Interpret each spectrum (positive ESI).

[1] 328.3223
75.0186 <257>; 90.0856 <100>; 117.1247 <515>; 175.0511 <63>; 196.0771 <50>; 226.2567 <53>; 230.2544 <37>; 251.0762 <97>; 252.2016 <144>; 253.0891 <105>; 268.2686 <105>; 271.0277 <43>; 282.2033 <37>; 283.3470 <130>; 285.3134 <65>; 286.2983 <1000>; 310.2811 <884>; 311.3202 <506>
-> Tentative composition C20H42NO2+. Much of the strong signal is not assigned to this ion. Eluted at 11.7 min.

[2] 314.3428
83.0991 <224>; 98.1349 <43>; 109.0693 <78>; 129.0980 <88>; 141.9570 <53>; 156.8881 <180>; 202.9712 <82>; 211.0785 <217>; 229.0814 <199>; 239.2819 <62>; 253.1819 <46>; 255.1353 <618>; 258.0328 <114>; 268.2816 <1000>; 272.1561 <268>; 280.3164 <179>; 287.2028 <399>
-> Tentative composition C20H44NO+. This scan alone may not settle the call. Much of the strong signal is not assigned to this ion. Eluted at 11.5 min.

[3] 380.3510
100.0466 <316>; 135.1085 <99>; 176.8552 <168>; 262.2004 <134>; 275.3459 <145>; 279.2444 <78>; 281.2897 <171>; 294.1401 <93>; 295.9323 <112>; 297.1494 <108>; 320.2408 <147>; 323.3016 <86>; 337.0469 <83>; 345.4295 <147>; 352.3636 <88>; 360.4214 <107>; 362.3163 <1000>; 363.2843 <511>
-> Tentative composition C22H47NNaO2+. This ion alone may not settle the call. Much of the strong signal is not assigned to this ion. Eluted at 11.6 min.

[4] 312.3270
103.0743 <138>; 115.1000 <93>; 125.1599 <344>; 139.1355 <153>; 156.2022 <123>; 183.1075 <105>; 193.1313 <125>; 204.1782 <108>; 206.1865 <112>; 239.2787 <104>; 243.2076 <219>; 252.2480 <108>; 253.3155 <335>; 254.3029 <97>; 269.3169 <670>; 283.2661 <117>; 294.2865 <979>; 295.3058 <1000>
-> Tentative composition C20H42NO+. Much of the strong signal is not assigned to this ion. Eluted at 11.6 min.

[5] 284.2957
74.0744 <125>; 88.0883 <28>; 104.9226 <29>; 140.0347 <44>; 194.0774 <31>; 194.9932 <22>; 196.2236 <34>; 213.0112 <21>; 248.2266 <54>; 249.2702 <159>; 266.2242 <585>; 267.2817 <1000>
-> Tentative composition C18H38NO+. This scan alone may not settle the call. Much of the strong signal is not assigned to this ion. Eluted at 11.5 min.

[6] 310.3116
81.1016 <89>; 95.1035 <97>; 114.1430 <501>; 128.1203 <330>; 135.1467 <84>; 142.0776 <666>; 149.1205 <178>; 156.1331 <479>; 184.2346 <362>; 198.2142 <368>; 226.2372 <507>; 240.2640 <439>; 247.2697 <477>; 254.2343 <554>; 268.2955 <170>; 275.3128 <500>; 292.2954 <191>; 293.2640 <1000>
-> Ion formula C20H40NO+; adduct and structure open. This scan alone may not settle the call. Much of the strong signal is not assigned to this ion. Eluted at 11.7 min.

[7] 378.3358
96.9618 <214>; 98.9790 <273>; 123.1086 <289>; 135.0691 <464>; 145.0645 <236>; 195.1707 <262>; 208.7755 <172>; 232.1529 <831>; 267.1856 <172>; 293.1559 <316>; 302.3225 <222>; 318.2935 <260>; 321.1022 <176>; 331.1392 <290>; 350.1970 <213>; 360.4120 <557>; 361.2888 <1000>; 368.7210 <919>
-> Tentative composition C22H45NNaO2+. This ion alone may not settle the call. Much of the strong signal is not assigned to this ion. Eluted at 12.0 min.

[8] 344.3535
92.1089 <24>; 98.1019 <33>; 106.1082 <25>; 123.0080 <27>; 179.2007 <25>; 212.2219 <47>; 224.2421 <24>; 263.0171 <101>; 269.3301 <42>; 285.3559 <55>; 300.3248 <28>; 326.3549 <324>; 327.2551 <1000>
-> Tentative composition C21H46NO2+. Much of the strong signal is not assigned to this ion. Eluted at 11.5 min.

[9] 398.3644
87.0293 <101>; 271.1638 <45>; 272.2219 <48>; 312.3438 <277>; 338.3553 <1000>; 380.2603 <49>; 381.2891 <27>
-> Tentative composition C24H48NO3+. (p = 0.79). Eluted at 12.0 min.

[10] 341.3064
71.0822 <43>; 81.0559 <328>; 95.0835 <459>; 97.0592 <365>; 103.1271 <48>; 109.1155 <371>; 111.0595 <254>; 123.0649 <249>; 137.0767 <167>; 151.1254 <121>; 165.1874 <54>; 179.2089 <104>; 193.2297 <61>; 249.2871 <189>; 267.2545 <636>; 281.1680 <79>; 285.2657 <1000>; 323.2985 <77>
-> Ion formula C21H41O3+; adduct and structure open. This scan alone may not settle the call. Much of the strong signal is not assigned to this ion. Eluted at 12.0 min.

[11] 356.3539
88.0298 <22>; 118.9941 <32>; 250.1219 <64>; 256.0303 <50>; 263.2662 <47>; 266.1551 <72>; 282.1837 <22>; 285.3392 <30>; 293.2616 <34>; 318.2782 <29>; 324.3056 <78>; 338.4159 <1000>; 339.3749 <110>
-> Ion formula C22H46NO2+; adduct and structure open. This scan alone may not settle the call. Much of the strong signal is not assigned to this ion. Eluted at 11.4 min.

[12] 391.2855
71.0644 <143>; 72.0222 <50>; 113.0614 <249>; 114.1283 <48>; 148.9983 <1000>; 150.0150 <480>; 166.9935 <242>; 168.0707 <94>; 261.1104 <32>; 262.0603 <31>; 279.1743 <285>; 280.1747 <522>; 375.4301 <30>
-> Ion formula C24H39O4+; adduct and structure open. This scan alone may not settle the call. Much of the strong signal is not assigned to this ion. Eluted at 11.9 min.

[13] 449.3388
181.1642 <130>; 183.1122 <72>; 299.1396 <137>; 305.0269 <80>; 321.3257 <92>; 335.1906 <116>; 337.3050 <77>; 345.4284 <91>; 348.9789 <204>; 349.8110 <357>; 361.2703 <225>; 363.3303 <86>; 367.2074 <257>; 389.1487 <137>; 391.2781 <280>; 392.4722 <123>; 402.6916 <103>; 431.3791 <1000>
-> Tentative composition C26H45N2O4+. This scan alone may not settle the call. Much of the strong signal is not assigned to this ion. Eluted at 11.9 min.

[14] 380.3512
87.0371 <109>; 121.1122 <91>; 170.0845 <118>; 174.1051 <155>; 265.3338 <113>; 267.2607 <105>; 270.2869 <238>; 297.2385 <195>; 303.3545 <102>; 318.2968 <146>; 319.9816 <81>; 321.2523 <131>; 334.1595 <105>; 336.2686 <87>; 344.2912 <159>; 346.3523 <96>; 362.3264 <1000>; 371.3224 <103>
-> Tentative composition C22H47NNaO2+. This ion alone may not settle the call. Much of the strong signal is not assigned to this ion. Eluted at 12.1 min.

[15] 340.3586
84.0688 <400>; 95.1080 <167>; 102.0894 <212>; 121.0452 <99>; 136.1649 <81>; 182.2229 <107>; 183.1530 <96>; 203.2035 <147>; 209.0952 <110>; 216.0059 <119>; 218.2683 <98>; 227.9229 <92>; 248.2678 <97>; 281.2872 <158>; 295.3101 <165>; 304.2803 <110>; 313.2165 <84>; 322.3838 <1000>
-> Tentative composition C22H46NO+. This scan alone may not settle the call. Much of the strong signal is not assigned to this ion. Eluted at 11.8 min.

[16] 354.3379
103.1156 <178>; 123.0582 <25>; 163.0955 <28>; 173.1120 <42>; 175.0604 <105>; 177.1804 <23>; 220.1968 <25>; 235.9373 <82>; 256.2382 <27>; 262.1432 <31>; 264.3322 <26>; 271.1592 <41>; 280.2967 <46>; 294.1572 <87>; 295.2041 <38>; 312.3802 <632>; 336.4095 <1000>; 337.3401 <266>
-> Tentative composition C22H44NO2+. Much of the strong signal is not assigned to this ion. Eluted at 11.6 min.

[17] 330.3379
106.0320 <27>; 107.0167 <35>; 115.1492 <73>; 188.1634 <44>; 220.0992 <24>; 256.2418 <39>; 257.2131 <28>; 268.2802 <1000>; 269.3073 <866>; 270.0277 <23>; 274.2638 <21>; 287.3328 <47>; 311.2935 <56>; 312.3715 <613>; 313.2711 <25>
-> Tentative composition C20H44NO2+. Much of the strong signal is not assigned to this ion. Eluted at 11.6 min.

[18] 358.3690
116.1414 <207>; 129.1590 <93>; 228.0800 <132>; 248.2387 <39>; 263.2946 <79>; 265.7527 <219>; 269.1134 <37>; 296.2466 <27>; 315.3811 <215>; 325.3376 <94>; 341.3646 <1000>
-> Tentative composition C22H48NO2+. Eluted at 12.1 min.

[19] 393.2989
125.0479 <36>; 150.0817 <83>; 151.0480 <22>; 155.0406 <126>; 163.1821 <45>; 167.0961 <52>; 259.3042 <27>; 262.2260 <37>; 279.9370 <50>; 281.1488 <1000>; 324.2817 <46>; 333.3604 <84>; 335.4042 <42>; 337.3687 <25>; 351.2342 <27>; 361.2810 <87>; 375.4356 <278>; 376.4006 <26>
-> Ion formula C22H42NaO4+; adduct and structure open. This ion alone may not settle the call. Much of the strong signal is not assigned to this ion. Eluted at 12.1 min.

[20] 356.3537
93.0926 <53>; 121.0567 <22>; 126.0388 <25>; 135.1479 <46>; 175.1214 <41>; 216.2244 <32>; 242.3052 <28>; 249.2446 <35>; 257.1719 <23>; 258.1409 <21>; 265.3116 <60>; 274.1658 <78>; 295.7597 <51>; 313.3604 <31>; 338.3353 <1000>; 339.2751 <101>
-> Tentative composition C22H46NO2+. Much of the strong signal is not assigned to this ion. Eluted at 12.1 min.

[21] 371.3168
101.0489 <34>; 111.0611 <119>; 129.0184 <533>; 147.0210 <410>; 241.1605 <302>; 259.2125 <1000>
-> Ion formula C22H43O4+; adduct and structure open. This scan alone may not settle the call. Much of the strong signal is not assigned to this ion. Eluted at 12.1 min.

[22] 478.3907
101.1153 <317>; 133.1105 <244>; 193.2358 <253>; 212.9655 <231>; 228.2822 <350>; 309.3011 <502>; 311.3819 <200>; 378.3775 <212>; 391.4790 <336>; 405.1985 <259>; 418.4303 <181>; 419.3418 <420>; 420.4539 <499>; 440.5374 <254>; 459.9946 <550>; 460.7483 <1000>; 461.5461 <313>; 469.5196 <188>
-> Tentative composition C29H52NO4+. Much of the strong signal is not assigned to this ion. Eluted at 11.9 min.

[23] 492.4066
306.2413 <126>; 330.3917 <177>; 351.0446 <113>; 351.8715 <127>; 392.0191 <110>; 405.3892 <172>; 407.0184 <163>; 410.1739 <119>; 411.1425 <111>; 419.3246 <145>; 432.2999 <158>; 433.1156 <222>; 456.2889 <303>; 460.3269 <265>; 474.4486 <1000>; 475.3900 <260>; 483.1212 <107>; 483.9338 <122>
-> Tentative composition C30H54NO4+. This scan alone may not settle the call. Much of the strong signal is not assigned to this ion. Eluted at 11.9 min.

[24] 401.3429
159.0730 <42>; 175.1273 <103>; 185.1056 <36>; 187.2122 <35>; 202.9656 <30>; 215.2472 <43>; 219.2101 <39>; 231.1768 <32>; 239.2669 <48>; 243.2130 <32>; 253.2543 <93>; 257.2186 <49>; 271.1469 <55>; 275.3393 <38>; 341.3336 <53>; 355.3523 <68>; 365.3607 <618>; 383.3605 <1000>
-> Tentative composition C27H45O2+. Much of the strong signal is not assigned to this ion. Eluted at 12.0 min.

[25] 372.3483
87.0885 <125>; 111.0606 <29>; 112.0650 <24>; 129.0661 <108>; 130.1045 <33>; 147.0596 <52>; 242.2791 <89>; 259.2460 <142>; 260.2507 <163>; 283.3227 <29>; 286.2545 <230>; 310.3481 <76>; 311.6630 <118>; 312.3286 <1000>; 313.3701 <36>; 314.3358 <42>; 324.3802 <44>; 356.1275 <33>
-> Ion formula C22H46NO3+; adduct and structure open. Eluted at 11.8 min.

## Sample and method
Organism: Homo sapiens
MS platform: LTQ Orbitrap Velos
Sample: treatment: viral protein S plasmid; strain: HEK293T; time: 48 h; material: cells
Dataset: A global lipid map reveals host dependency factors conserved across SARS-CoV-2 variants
